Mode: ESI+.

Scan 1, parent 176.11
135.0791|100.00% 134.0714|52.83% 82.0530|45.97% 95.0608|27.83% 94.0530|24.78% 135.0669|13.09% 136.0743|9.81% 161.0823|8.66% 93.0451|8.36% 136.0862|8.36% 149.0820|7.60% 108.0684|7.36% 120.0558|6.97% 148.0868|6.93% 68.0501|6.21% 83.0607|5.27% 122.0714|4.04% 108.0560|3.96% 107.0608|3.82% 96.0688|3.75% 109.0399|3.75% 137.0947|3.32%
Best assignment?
Unassigned. Retention 549 s.

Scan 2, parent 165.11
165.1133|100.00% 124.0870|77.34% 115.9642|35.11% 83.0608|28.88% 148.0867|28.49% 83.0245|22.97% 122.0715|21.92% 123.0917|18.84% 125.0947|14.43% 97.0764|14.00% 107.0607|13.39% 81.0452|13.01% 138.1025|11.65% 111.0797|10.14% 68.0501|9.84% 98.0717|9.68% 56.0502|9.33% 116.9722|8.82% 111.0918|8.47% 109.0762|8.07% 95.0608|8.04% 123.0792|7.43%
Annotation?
Fragments with one fitting formula: 111.0918 C6H11N2+, 98.0717 C4H8N3+, 97.0764 C5H9N2+, 83.0608 C4H7N2+, 68.0501 C4H6N+. Retention 549 s.

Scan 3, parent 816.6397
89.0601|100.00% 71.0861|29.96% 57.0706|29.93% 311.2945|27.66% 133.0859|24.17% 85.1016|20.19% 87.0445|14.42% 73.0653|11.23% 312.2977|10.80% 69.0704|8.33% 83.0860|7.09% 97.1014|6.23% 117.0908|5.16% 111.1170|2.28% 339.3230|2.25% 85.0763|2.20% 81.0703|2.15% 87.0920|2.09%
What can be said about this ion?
Fragments with one fitting formula: 133.0859 C6H13O3+, 117.0908 C6H13O2+, 97.1014 C7H13+, 89.0601 C4H9O2+, 87.0445 C4H7O2+, 85.1016 C6H13+, 83.0860 C6H11+, 73.0653 C4H9O+, 71.0861 C5H11+, 69.0704 C5H9+. Commonly read as 133.0859 (polyethylene glycol unit), 89.0601 (polyethylene glycol unit), though other structures fit. Retention 549 s.

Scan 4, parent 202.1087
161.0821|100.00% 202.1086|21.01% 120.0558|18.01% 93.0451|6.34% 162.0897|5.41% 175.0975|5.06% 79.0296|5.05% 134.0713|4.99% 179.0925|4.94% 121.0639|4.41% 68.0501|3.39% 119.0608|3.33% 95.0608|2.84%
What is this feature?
Fragments with one fitting formula: 161.0821 C8H9N4+, 120.0558 C6H6N3+, 93.0451 C5H5N2+, 79.0296 C4H3N2+. Retention 549 s.

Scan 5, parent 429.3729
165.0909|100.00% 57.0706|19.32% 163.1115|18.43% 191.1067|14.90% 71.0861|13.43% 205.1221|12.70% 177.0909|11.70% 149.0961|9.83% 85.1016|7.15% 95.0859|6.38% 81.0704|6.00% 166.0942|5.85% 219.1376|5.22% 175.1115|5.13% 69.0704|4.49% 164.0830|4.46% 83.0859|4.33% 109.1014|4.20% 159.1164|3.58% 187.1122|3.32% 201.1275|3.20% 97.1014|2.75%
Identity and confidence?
Fragments with one fitting formula: 149.0961 C10H13O+, 95.0859 C7H11+, 85.1016 C6H13+, 81.0704 C6H9+, 71.0861 C5H11+. Retention 550 s.

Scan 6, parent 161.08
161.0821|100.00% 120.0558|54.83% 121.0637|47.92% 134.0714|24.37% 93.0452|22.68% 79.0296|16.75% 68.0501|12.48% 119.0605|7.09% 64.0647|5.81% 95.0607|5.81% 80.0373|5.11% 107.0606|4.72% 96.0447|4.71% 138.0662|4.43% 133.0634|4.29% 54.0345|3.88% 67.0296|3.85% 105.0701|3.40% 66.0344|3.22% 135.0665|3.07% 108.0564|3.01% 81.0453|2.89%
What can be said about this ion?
Fragments with one fitting formula: 107.0606 C6H7N2+, 96.0447 C5H6NO+, 95.0607 C5H7N2+, 93.0452 C5H5N2+, 81.0453 C4H5N2+, 79.0296 C4H3N2+, 68.0501 C4H6N+, 67.0296 C3H3N2+, 66.0344 C4H4N+. Retention 550 s.

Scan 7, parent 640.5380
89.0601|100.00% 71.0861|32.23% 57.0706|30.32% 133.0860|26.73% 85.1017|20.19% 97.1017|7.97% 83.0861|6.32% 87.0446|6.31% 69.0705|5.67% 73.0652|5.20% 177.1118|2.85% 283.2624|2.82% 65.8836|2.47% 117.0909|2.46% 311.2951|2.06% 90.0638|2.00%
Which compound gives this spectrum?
Fragments with one fitting formula: 133.0860 C6H13O3+, 97.1017 C7H13+, 89.0601 C4H9O2+, 87.0446 C4H7O2+, 85.1017 C6H13+, 83.0861 C6H11+, 73.0652 C4H9O+, 71.0861 C5H11+, 69.0705 C5H9+. Commonly read as 133.0860 (polyethylene glycol unit), 89.0601 (polyethylene glycol unit), though other structures fit. Retention 551 s.

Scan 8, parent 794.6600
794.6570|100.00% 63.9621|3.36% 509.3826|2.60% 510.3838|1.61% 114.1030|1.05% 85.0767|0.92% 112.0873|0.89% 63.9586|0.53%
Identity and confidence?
Fragments with one fitting formula: 114.1030 C5H12N3+, 112.0873 C5H10N3+, 85.0767 C4H9N2+. Retention 551 s.

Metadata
Species: Euphorbiaceae
Acquired on: Q-Exactive Plus
Preparation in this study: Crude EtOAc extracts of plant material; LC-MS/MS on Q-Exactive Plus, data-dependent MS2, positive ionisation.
Material: plant crude extract
Extract: ethyl acetate
Setting: New Caledonia
Method: Q-Exactive Plus, ddMS2, positive mode
Data set: New Caledonian Euphorbiaceae part2
MassIVE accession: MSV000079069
